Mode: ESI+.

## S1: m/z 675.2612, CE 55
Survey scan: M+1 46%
* 590.7202 | 22.41
* 467.7951 | 19.27
* 304.8677 | 33.03
* 299.7787 | 17.88
* 294.9567 | 19.29
* 272.2633 | 23.23
* 267.1234 | 30.96 = C14H19O5+
* 231.0062 | 16.98
* 219.1744 | 30.15 = C15H23O+
* 179.0856 | 50.73 = C14H11+
* 178.7880 | 17.31
* 178.0779 | 30.25 = C14H10+•
* 163.1118 | 100.00 = C11H15O+
* 161.8347 | 18.58
* 149.0603 | 23.44 = C9H9O2+
* 128.0819 | 21.33
* 107.0496 | 46.68 = C7H7O+
* 107.0158 | 16.61
* 105.1275 | 17.68
* 103.0068 | 16.89
* 81.0709 | 17.18 = C6H9+
Annotation: Best ion formula, uncertain: C33H50KO8P2+. Another ion of the same compound would help confirm this. RT 13.4 min.

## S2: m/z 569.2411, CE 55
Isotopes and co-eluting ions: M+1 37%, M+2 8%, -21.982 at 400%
* 537.0702 | 7.76
* 347.1750 | 8.17 = C20H24N2NaO2+
* 311.2940 | 9.18
* 304.8713 | 30.81
* 293.8904 | 6.98
* 268.9789 | 7.19
* 256.9792 | 12.05
* 240.9832 | 13.18
* 219.0053 | 7.26
* 203.2507 | 20.95
* 189.8024 | 6.87
* 180.0893 | 11.60
* 179.0858 | 100.00 = C14H11+
* 178.0778 | 44.26 = C14H10+•
* 121.9991 | 7.01
* 113.0338 | 6.94
* 102.0917 | 16.81 = C5H12NO+
* 71.0143 | 7.00
* 66.0955 | 6.56
* 66.0603 | 7.42
* 65.0066 | 7.18
Annotation: Ion C35H34N2NaO4+, likely [M+Na]+ of C35H34N2O4; structure open. Another ion of the same compound would help confirm this. RT 13.3 min.

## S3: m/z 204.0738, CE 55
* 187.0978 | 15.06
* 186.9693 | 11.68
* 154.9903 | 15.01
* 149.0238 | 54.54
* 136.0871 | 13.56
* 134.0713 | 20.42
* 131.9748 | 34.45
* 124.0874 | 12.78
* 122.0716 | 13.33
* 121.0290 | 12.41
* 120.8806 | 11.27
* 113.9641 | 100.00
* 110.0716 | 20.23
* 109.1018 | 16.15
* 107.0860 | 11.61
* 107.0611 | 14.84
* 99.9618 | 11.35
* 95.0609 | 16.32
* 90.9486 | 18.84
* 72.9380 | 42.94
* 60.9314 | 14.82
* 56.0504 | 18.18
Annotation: Small ions: 136.0871 C7H10N3+, 134.0713 C7H8N3+, 124.0874 C6H10N3+, 122.0716 C6H8N3+, 110.0716 C5H8N3+, 107.0611 C6H7N2+, 95.0609 C5H7N2+. The spectrum may be mixed. RT 13.4 min.

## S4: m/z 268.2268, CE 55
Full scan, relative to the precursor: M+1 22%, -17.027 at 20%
* 217.2538 | 21.67
* 202.9258 | 59.57
* 202.9143 | 100.00
* 159.9483 | 26.95
* 153.9946 | 23.90
* 111.0078 | 43.12
* 95.0860 | 67.19 = C7H11+
* 93.0703 | 37.08 = C7H9+
* 81.0704 | 87.79 = C6H9+
* 80.9156 | 28.03
* 80.0581 | 24.94
* 79.0547 | 28.27 = C6H7+
* 69.0705 | 57.32 = C5H9+
* 67.0550 | 80.96 = C5H7+
* 65.8922 | 25.83
* 55.0551 | 54.69 = C4H7+
Annotation: Best ion formula, uncertain: C16H30NO2+. RT 13.4 min.

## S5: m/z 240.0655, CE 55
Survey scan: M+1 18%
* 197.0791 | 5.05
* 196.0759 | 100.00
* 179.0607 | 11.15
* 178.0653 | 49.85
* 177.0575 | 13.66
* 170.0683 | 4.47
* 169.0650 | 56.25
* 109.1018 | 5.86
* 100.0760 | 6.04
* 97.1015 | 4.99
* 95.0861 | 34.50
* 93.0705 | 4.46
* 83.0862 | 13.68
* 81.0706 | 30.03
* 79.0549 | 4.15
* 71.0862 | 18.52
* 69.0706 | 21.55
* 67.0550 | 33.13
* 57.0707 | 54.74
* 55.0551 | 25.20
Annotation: Ion C14H10NO3+, likely [M+H]+ of C14H9NO3; structure open. RT 13.6 min.

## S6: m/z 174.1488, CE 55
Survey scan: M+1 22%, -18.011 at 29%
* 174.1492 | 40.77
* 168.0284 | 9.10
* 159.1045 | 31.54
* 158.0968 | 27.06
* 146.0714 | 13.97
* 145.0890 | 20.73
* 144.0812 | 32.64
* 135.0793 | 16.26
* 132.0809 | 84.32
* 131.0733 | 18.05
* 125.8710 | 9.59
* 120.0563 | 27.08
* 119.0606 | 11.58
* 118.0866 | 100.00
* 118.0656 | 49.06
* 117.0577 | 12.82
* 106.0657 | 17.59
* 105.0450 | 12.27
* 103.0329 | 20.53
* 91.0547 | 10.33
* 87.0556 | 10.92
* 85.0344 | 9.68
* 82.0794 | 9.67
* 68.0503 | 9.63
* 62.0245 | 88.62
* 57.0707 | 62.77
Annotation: Composition C9H20NO2+; not identified further. RT 13.6 min.

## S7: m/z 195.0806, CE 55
* 195.0808 | 41.16 = C14H11O+ (precursor)
* 180.0569 | 13.57 = C13H8O+•
* 179.9132 | 5.49
* 179.0730 | 19.21
* 178.0650 | 11.22
* 177.0703 | 28.49 = C14H9+
* 176.0623 | 7.88
* 169.0645 | 7.16 = C12H9O+
* 168.0891 | 6.36
* 167.0858 | 100.00 = C13H11+
* 165.0701 | 30.37 = C13H9+
* 153.1136 | 7.77
* 152.0620 | 26.20 = C12H8+•
* 145.9742 | 5.14
* 136.0476 | 5.64
* 135.0442 | 37.38
* 125.0719 | 5.15
* 107.0859 | 14.79
* 107.0493 | 9.51 = C7H7O+
* 107.0347 | 5.40
* 98.0715 | 5.46
* 95.0859 | 10.62
* 93.0704 | 13.98
* 91.0546 | 5.44 = C7H7+
* 83.0861 | 8.28
* 81.0705 | 8.30
* 69.0707 | 12.40
* 67.0550 | 7.40
* 65.9672 | 4.75
* 65.8830 | 5.93
* 55.0550 | 15.92
* 51.0359 | 6.20
Annotation: Ion C14H11O+, likely [M+H]+ of C14H10O; structure open. The spectrum may be mixed. RT 13.3 min.
Ranked candidates for C14H10O [M+H]+: 9-phenanthrol, Oc1cc2ccccc2c2ccccc12, p=6% | 9,10-epoxy-9,10-dihydrophenanthrene, c1ccc2c(c1)-c1ccccc1C1OC21, p=4% | 1-Hydroxyphenanthrene, Oc1cccc2c1ccc1ccccc12, p=3% | none of these, p=87%

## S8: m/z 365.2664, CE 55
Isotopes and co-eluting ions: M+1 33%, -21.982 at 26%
* 304.8841 | 60.45
* 304.8631 | 100.00
* 290.2312 | 29.57
* 237.9421 | 23.36
* 200.7729 | 24.91
* 171.9621 | 23.99
* 165.0699 | 29.57
* 109.8611 | 23.79
* 109.1017 | 43.31 = C8H13+
* 95.0860 | 42.11 = C7H11+
* 93.0705 | 31.18 = C7H9+
* 81.0706 | 72.61 = C6H9+
* 74.0824 | 26.42
* 69.0706 | 48.07 = C5H9+
* 67.0551 | 49.93 = C5H7+
* 57.0708 | 28.71 = C4H9+
* 55.0551 | 56.25 = C4H7+
Annotation: Best ion formula, uncertain: C20H38NaO4+. Another ion of the same compound would help confirm this. RT 13.5 min.

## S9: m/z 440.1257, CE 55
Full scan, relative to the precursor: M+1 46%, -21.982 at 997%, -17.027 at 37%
* 191.0193 | 5.61
* 189.0054 | 9.12
* 180.0888 | 7.06
* 179.0860 | 100.00 = C14H11+
* 178.0778 | 94.63 = C14H10+•
* 175.1496 | 6.34
* 174.9900 | 11.09
* 161.1324 | 8.11
* 143.0005 | 9.27
* 119.0859 | 9.86
* 107.0860 | 7.60
* 105.0705 | 7.28 = C8H9+
* 98.0741 | 5.29
* 95.8692 | 5.80
* 95.0861 | 13.79
* 93.0706 | 8.29 = C7H9+
* 81.0706 | 12.60 = C6H9+
* 55.0551 | 6.20 = C4H7+
Annotation: Ion C28H19NNaO3+, likely [M+Na]+ of C28H19NO3; structure open. Another ion of the same compound would help confirm this. RT 13.5 min.

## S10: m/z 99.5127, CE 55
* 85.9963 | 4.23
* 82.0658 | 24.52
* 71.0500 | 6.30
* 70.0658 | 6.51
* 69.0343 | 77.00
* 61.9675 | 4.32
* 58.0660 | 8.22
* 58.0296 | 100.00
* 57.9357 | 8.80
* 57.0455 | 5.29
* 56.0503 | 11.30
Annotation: Unknown. The spectrum may be mixed. RT 13.5 min.

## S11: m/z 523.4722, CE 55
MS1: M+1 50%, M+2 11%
* 395.0187 | 5.10
* 190.0537 | 4.03
* 188.7824 | 5.46
* 179.0856 | 14.59
* 178.0779 | 11.52
* 123.1174 | 11.26 = C9H15+
* 109.1016 | 29.88 = C8H13+
* 97.1017 | 10.06 = C7H13+
* 95.0861 | 81.74 = C7H11+
* 85.1018 | 24.46 = C6H13+
* 83.0863 | 26.88 = C6H11+
* 81.0706 | 70.75 = C6H9+
* 79.0551 | 6.40 = C6H7+
* 71.0863 | 54.98 = C5H11+
* 71.0841 | 7.00
* 69.0706 | 42.68 = C5H9+
* 67.0550 | 57.23 = C5H7+
* 57.0707 | 100.00 = C4H9+
* 55.0551 | 25.37 = C4H7+
Annotation: Ion C33H63O4+, likely [M+H-H2O]+ of C33H64O5; structure open. Class: Glycerolipids. This scan alone may not settle the call. RT 13.6 min.

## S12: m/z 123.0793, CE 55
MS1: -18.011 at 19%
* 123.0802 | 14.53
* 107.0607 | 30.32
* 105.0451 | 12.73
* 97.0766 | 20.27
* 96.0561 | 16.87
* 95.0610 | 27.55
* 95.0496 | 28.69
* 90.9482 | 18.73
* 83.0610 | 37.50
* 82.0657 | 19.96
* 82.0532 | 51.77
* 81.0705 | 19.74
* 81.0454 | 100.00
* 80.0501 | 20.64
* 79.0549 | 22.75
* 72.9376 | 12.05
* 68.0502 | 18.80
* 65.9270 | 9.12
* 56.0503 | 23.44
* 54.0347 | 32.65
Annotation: Small ions: 107.0607 C6H7N2+, 96.0561 C4H6N3+, 95.0610 C5H7N2+, 95.0496 C6H7O+, 83.0610 C4H7N2+, 82.0657 C5H8N+, 81.0705 C6H9+, 81.0454 C4H5N2+, 80.0501 C5H6N+, 79.0549 C6H7+. RT 13.3 min.

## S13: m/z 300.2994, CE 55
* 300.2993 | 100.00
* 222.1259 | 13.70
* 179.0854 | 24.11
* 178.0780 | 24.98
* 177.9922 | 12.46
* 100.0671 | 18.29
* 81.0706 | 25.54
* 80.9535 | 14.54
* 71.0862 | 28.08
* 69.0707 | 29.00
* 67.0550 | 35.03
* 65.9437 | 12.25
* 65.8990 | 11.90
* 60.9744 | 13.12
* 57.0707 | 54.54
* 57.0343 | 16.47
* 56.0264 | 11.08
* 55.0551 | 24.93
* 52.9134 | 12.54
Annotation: Small ions: 81.0706 C6H9+, 71.0862 C5H11+. The spectrum may be mixed. RT 13.3 min.

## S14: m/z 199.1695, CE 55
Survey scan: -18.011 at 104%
* 162.8343 | 16.24
* 129.8655 | 18.18
* 122.8779 | 14.92
* 107.0858 | 17.16 = C8H11+
* 100.0763 | 16.32
* 95.0861 | 52.98 = C7H11+
* 93.0705 | 20.00 = C7H9+
* 83.0861 | 59.08 = C6H11+
* 81.0706 | 64.06 = C6H9+
* 74.0972 | 100.00
* 72.0452 | 15.56
* 69.0706 | 93.46 = C5H9+
* 67.0550 | 31.37 = C5H7+
* 56.0503 | 19.04
* 55.0550 | 80.86 = C4H7+
* 52.9197 | 21.24
Annotation: Ion C12H23O2+, likely [M+H]+ of C12H22O2; structure open. RT 13.4 min.

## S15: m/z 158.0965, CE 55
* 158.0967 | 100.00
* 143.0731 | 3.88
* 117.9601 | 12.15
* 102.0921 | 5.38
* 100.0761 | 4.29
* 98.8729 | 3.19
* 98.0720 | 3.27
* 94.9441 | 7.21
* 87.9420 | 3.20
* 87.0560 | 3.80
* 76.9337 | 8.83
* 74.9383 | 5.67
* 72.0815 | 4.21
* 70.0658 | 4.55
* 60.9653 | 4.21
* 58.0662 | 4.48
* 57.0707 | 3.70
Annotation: Best ion formula, uncertain: C11H12N+. This spectrum alone may not be enough to confirm it. The spectrum may be mixed. RT 13.5 min.

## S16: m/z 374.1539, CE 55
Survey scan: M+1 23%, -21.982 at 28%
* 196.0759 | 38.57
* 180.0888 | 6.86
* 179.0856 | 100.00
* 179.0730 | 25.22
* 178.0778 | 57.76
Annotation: Tentative formulas, best first: C19H24N3O3S+, score 0.27. RT 13.4 min.

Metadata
Organism: Bacteroides thetaiotaomicron
Acquired on: Thermo Q-Exactive HF
Study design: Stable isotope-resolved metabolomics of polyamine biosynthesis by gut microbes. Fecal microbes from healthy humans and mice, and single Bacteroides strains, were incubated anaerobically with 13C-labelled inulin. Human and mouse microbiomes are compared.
Time: 24 h
Treatment: 13C-labelled inulin tracer
Method: Fmoc-derivatization-LC-HRMS
Strain: ATCC 29148
Material: microbial cells
Project: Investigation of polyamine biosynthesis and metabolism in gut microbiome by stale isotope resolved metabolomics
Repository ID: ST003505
